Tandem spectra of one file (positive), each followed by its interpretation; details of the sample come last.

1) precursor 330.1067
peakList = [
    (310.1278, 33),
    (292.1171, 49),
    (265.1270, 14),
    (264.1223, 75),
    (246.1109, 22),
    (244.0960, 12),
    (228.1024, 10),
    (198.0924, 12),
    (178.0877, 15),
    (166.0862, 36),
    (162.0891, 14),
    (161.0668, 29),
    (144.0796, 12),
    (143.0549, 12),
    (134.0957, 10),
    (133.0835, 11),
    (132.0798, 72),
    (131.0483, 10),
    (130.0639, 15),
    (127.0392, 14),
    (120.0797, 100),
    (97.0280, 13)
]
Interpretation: Small ions: 144.0796 C10H10N+, 134.0957 C9H12N+, 132.0798 C9H10N+, 130.0639 C9H8N+, 120.0797 C8H10N+, 97.0280 C5H5O2+. No formula scored well. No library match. Observed at 0.4 min.

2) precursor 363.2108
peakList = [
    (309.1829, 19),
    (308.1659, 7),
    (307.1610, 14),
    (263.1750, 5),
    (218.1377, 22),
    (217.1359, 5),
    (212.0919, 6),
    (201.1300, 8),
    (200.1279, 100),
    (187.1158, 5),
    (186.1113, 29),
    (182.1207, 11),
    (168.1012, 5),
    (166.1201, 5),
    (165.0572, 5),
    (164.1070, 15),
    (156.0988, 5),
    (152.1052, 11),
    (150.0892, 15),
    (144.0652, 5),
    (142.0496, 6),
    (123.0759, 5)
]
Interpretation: Tentative composition C16H31N2O7+. This scan alone may not settle the call. Observed at 1.1 min.

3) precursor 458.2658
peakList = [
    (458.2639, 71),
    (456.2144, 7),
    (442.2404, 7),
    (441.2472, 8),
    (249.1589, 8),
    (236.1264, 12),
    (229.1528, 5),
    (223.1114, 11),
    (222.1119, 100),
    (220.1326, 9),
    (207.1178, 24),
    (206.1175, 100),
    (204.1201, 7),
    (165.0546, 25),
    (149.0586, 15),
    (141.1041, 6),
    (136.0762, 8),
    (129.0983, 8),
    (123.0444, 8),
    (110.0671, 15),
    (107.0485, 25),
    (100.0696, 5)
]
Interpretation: Ion formula C25H36N3O5+; adduct and structure open. This scan alone may not settle the call. Observed at 2.9 min.

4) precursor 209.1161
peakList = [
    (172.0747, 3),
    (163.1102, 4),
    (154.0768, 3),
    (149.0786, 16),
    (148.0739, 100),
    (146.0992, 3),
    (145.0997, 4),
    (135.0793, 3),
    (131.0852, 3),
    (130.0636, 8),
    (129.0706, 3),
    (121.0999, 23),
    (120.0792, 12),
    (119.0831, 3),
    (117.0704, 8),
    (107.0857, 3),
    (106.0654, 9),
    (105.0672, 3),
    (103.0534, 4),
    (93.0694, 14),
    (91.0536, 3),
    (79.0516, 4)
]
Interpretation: Small ions: 130.0636 C9H8N+, 121.0999 C9H13+, 93.0694 C7H9+. No formula scored well. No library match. Observed at 2.9 min.

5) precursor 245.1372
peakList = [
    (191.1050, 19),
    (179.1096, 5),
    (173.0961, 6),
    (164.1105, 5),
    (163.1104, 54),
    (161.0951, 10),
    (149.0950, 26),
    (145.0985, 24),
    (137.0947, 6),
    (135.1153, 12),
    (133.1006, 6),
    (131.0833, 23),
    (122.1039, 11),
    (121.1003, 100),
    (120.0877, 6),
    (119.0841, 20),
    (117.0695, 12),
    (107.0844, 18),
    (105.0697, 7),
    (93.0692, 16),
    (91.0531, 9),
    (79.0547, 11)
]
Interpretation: Neutral losses: 3 H2O to 191.1050. Ion C12H21O5+, likely [M+H]+ of C12H20O5; structure open. Observed at 2.9 min.

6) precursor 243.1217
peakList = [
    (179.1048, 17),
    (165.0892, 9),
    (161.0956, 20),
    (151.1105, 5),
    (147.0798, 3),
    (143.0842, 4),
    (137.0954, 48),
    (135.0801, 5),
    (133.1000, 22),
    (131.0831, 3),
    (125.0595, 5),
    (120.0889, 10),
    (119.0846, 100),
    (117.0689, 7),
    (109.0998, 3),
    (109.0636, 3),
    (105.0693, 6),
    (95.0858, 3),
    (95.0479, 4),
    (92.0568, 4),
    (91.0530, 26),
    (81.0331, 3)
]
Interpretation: Neutral losses: CH2O2 + H2O to 179.1048. Ion C12H19O5+, likely [M+H]+ of C12H18O5; structure open. Observed at 2.9 min.

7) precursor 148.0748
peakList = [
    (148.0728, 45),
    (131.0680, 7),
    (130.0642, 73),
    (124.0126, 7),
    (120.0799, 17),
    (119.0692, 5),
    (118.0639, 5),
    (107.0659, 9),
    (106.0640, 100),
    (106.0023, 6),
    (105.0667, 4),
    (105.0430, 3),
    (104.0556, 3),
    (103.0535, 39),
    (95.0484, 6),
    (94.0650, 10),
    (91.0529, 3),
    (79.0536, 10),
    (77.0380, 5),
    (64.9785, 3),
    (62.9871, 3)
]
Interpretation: Neutral losses: H2O to 130.0642, CO to 120.0799, C2H2O to 106.0640, CH3NO to 103.0535. [M+H]+ of C9H9NO, probably O=C1CCc2ccccc2N1. Likely class: Quinolines and derivatives. Observed at 3.2 min.
Ranked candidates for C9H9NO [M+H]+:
  O=C1CCc2ccccc2N1, p=82%
  not listed, p=18%

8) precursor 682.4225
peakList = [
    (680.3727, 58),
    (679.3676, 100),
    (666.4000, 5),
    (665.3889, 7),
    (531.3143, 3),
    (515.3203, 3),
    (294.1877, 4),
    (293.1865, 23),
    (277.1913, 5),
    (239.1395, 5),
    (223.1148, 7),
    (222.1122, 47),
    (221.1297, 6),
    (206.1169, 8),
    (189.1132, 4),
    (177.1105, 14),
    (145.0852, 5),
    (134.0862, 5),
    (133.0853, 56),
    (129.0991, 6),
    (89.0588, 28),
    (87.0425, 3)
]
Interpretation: Tentative composition C29H64NO16+. This scan alone may not settle the call. Observed at 3.3 min.

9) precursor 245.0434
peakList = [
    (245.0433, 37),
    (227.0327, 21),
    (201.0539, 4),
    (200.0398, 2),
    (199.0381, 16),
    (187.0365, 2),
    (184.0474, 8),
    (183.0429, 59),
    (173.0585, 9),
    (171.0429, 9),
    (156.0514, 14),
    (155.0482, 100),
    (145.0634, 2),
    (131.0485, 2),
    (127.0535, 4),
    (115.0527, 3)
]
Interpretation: Neutral losses: H2O to 227.0327, CH2O2 to 199.0381. Likely Urolithin C, O=c1oc2cc(O)ccc2c2cc(O)c(O)cc12 or a close isomer (C13H8O5, [M+H]+). Observed at 3.4 min.
Ranked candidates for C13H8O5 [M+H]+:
  Urolithin C, O=c1oc2cc(O)ccc2c2cc(O)c(O)cc12, p=39%
  4,9,10-trihydroxybenzo[c]chromen-6-one, O=c1oc2c(O)cccc2c2c(O)c(O)ccc12, p=5%
  not listed, p=56%

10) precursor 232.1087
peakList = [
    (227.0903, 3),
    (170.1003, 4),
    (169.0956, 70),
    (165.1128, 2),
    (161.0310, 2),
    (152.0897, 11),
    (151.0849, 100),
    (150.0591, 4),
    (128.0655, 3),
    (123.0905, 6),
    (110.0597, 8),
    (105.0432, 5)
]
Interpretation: Small ions: 123.0905 C7H11N2+, 110.0597 C6H8NO+. Formula candidates: C12H14N3O2+, score 0.22. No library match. Observed at 3.6 min.

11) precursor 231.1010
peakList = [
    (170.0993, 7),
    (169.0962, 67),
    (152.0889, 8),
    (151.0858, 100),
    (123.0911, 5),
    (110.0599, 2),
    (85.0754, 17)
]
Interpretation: Small ions: 151.0858 C8H11N2O+, 123.0911 C7H11N2+, 85.0754 C4H9N2+. No formula scored well. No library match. Observed at 3.8 min.

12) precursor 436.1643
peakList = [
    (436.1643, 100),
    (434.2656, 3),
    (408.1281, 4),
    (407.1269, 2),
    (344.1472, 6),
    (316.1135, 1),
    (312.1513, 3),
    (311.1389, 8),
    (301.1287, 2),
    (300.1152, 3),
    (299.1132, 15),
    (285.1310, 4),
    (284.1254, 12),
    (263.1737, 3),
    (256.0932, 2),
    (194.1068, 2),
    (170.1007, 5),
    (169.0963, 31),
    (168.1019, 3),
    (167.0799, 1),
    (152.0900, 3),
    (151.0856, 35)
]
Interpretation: Small ions: 151.0856 C8H11N2O+. Formula candidates: C19H26N5O5S+, score 0.10. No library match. Observed at 3.9 min.

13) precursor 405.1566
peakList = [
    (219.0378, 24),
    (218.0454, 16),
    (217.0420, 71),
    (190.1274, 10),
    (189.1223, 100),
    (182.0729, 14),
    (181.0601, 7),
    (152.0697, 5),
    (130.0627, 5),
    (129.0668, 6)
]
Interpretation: Ion C21H26ClN2O4+, likely [M+H]+ of C21H25ClN2O4; structure open. Observed at 3.9 min.
Ranked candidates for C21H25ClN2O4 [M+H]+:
  O=C(O)COCCN1CCN(C(c2ccccc2)c2c(O)cccc2Cl)CC1 (in silico), p=11%
  O=C(O)COCCN1CCN(C(c2ccc(O)cc2)c2ccccc2Cl)CC1 (in silico), p=4%
  O=C(O)COCCN1CCN(C(c2ccccc2)c2ccc(Cl)c(O)c2)CC1 (in silico), p=3%
  not listed, p=82%

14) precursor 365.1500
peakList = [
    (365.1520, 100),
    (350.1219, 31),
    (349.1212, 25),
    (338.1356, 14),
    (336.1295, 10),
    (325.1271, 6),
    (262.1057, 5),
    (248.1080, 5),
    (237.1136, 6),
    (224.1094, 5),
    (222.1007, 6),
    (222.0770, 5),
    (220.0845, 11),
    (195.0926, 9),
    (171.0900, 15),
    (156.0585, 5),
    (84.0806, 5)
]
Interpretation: Small ions: 171.0900 C11H11N2+, 84.0806 C5H10N+. No formula scored well. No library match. Observed at 4.0 min.

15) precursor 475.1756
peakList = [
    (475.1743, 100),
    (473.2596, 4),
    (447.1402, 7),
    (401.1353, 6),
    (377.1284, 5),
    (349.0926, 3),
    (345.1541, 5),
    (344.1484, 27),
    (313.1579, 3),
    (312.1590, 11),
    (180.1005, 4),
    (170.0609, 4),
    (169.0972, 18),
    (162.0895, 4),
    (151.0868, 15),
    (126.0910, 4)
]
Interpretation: Neutral losses: C2H4 to 447.1402. Tentatively CCCc1nc(C)c2c(=O)[nH]c(-c3cc(S(=O)(=O)N4CCNC(=O)C4)ccc3OCC)nn12 (C21H26N6O5S, [M+H]+). Observed at 4.1 min.
Ranked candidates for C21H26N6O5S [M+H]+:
  CCCc1nc(C)c2c(=O)[nH]c(-c3cc(S(=O)(=O)N4CCNC(=O)C4)ccc3OCC)nn12, p=63%
  not listed, p=37%

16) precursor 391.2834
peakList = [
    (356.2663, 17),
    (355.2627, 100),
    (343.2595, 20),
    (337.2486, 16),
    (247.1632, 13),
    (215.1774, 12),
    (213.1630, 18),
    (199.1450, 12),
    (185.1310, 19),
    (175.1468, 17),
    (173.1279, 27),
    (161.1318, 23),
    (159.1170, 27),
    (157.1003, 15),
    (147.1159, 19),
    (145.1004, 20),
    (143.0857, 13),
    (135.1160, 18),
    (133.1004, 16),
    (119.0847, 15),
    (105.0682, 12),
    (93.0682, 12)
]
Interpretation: Neutral losses: 3 H2O to 337.2486. Ion C24H39O4+, likely [M+H]+ of C24H38O4; structure open. Likely class: Steroids and steroid derivatives. Observed at 4.4 min.
Ranked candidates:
  CC(CCC(=O)O)C1CCC2C3CC(=O)C4CC(O)CCC4(C)C3CCC12C as [M+H]+, p=16%
  3beta,7beta-Dihydroxychol-5-en-24-oic Acid, CC(CCC(=O)O)C1CCC2C3C(O)C=C4CC(O)CCC4(C)C3CCC12C as [M+H]+, p=6%
  Muricholic acid, CC(CCC(=O)O)C1CCC2C3C(O)C(O)C4CC(O)CCC4(C)C3CCC12C as [M+H-H2O]+, p=4%
  12alpha-hydroxy-3-oxo-5beta-cholan-24-oate, CC(CCC(=O)O)C1CCC2C3CCC4CC(=O)CCC4(C)C3CC(O)C12C as [M+H]+, p=4%
  not listed, p=70%

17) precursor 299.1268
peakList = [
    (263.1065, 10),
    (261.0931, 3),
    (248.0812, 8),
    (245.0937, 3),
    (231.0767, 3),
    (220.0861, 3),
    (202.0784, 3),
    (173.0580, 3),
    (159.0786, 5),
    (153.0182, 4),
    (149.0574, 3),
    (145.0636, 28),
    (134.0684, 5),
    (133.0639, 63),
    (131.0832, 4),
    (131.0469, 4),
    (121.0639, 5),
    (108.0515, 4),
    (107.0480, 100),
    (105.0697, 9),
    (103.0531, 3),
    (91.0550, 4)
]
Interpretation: [M+H]+ of C18H18O4, probably Enterolactone, O=C1OCC(Cc2cccc(O)c2)C1Cc1cccc(O)c1. Observed at 4.4 min.
Ranked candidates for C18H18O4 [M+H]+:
  Enterolactone, O=C1OCC(Cc2cccc(O)c2)C1Cc1cccc(O)c1, p=87%
  not listed, p=13%

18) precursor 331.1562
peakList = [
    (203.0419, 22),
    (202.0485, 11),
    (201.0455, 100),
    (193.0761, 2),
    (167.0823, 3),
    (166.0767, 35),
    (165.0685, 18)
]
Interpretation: [M+H]+ of C19H23ClN2O, probably 2-[4-[(4-chlorophenyl)-phenylmethyl]piperazin-1-yl]ethanol, OCCN1CCN(C(c2ccccc2)c2ccc(Cl)cc2)CC1. Observed at 4.4 min.
Ranked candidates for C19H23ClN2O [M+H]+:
  2-[4-[(4-chlorophenyl)-phenylmethyl]piperazin-1-yl]ethanol, OCCN1CCN(C(c2ccccc2)c2ccc(Cl)cc2)CC1, p=74%
  not listed, p=26%

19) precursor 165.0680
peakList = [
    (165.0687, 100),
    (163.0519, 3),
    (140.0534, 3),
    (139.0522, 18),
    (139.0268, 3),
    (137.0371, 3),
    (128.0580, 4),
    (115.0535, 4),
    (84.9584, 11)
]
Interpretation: Neutral losses: C2H4 to 137.0371. Small ions: 115.0535 C9H7+. No formula scored well. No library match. Observed at 4.5 min.

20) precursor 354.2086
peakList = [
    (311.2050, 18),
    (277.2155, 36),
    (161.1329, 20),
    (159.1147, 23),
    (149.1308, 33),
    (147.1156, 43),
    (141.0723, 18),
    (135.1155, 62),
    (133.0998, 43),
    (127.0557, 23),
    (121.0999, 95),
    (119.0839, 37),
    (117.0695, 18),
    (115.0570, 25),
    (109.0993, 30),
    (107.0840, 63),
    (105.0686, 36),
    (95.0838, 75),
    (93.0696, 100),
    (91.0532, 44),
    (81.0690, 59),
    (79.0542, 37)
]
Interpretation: Tentative composition C19H32NO3S+. Observed at 4.8 min.

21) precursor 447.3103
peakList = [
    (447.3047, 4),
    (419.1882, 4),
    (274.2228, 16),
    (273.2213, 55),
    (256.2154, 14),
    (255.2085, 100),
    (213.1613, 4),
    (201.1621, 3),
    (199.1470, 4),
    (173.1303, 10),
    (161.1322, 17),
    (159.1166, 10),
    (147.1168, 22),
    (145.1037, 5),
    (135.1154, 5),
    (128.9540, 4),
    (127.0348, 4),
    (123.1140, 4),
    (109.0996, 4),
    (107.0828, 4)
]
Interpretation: Tentative composition C27H43O5+. This ion alone may not settle the call. Observed at 6.7 min.

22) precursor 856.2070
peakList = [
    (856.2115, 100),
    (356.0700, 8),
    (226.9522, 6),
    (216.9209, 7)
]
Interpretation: Reads as siloxane background ion. This scan alone may not settle the call. Observed at 10.2 min.

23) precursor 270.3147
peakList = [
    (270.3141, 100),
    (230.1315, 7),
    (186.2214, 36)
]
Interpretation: Ion formula C18H40N+; adduct and structure open. This scan alone may not settle the call. Observed at 12.0 min.

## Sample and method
Organism: Homo sapiens
Mass spectrometer: maXis
Preparation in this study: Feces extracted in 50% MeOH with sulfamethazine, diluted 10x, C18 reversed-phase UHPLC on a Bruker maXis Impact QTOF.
This injection: clinical group: HIV infection with opioid and methamphetamine addiction; treatment: no buffer; extract: 50% methanol; material: feces; method: C18 RP-UHPLC, Bruker maXis Impact
Study: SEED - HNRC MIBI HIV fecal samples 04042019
